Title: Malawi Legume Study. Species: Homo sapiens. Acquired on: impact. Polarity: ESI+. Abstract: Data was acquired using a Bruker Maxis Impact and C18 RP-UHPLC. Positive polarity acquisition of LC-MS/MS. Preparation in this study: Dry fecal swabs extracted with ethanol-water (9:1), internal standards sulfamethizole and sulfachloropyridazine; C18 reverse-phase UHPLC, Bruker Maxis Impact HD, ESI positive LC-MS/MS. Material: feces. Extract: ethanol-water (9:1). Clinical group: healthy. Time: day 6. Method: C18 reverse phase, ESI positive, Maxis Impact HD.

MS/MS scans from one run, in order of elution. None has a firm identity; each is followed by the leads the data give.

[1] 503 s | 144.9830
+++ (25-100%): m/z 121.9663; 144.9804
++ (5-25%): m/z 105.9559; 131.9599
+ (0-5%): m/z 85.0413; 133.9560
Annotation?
Best ion formula, uncertain: C5H2N2NaS+. Some main peaks are unassigned, so the spectrum may be mixed.

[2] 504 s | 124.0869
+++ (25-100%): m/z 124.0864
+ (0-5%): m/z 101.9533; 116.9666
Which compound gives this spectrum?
Best ion formula, uncertain: C6H10N3+. This scan alone may not settle the call.

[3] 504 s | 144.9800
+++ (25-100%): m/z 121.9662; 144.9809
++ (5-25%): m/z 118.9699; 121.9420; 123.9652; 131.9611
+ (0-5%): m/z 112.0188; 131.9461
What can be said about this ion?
Composition C2H7ClO3P+; not identified further. This scan alone may not settle the call. Some main peaks are unassigned, so the spectrum may be mixed.

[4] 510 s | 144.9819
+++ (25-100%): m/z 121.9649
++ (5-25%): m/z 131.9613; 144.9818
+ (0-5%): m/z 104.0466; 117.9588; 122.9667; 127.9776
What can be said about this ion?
Best ion formula, uncertain: C5H2N2NaS+. This scan alone may not settle the call. Some main peaks are unassigned, so the spectrum may be mixed.

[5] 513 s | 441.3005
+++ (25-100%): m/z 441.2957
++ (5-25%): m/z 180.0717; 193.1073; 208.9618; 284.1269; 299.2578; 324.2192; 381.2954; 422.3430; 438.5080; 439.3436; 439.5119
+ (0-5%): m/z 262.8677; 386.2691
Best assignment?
Best ion formula, uncertain: C26H42NaO4+. Another ion of the same compound would help confirm this.

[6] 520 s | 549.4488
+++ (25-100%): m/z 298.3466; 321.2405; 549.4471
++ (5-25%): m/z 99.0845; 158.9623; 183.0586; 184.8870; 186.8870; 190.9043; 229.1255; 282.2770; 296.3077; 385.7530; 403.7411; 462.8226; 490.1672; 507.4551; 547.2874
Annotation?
Best ion formula, uncertain: C32H62NaO5+. Another ion of the same compound would help confirm this. Some main peaks are unassigned, so the spectrum may be mixed.

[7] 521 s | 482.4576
+++ (25-100%): m/z 236.2357 [C16H30N+]; 264.2680 [C18H34N+]; 265.2703; 464.4424 [C30H58NO2+]
++ (5-25%): m/z 82.0709; 107.9665; 110.0694; 237.2388; 252.2589; 282.2776 [C18H36NO+]; 345.2336; 434.4424; 441.3083; 446.4391 [C30H56NO+]; 447.4352; 465.4495; 465.5448; 480.5169
Annotation?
A weak lead: Cer 30:1;O2, C30H59NO3, [M+H]+. Confidence 0.59.

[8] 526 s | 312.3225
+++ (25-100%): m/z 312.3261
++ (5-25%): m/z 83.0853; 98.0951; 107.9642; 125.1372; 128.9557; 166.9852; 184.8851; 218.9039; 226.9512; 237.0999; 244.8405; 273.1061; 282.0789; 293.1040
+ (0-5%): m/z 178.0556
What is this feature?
Best ion formula, uncertain: C20H42NO+. This scan alone may not settle the call.

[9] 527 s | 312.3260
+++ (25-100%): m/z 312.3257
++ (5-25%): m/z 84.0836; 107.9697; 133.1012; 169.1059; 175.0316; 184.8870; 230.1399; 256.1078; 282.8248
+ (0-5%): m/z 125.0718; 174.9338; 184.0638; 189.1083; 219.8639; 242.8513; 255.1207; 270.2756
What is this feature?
Best ion formula, uncertain: C20H42NO+. This scan alone may not settle the call.

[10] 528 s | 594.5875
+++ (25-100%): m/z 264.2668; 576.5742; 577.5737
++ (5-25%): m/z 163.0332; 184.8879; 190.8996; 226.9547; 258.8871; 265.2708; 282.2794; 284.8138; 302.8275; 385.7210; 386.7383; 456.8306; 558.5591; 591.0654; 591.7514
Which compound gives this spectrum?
Neutral losses: H2O to 576.5742.

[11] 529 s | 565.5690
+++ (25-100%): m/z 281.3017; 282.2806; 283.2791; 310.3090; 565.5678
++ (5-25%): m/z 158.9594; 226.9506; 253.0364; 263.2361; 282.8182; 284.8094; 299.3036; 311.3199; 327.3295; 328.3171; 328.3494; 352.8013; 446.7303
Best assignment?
Best ion formula, uncertain: C36H73N2O2+. This scan alone may not settle the call.

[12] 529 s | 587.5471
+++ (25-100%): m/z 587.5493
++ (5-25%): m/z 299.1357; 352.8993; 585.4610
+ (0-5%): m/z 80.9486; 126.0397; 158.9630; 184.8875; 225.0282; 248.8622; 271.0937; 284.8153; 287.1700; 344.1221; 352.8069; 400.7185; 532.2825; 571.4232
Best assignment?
Best ion formula, uncertain: C36H72N2NaO2+. Another ion of the same compound would help confirm this.

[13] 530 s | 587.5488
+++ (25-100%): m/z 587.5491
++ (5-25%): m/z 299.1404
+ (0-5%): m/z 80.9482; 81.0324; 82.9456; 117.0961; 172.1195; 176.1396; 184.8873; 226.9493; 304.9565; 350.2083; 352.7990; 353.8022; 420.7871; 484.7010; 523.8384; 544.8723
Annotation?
Best ion formula, uncertain: C36H72N2NaO2+. Another ion of the same compound would help confirm this.

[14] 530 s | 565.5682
+++ (25-100%): m/z 226.9536; 282.2756 [C18H36NO+]; 299.2998; 310.3100 [C20H40NO+]; 311.3156; 565.5671 [C36H73N2O2+ (precursor)]
++ (5-25%): m/z 117.0913 [C6H13O2+]; 158.9632; 190.8959; 281.2940 [C18H37N2+]; 283.2867; 284.8164; 291.9113; 298.3515; 309.3300; 327.3307; 352.8010; 563.3837
Annotation?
C36H73N2O2+; most likely C36H72N2O2 as [M+H]+. No structure assigned. This scan alone may not settle the call. Confidence 0.72.
Chance of each structure for C36H72N2O2 [M+H]+: N-[2-(hexadecanoylamino)ethyl]octadecanamide, CCCCCCCCCCCCCCCCCC(=O)NCCNC(=O)CCCCCCCCCCCCCCC 0.17; N-[4-(hexadecanoylamino)butyl]hexadecanamide, CCCCCCCCCCCCCCCC(=O)NCCCCNC(=O)CCCCCCCCCCCCCCC 0.14; other 0.69

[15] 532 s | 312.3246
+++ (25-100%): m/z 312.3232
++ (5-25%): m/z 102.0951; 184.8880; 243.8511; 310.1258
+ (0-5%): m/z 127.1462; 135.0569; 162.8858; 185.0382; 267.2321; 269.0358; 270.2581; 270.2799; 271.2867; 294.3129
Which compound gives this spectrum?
Best ion formula, uncertain: C20H42NO+. This scan alone may not settle the call.
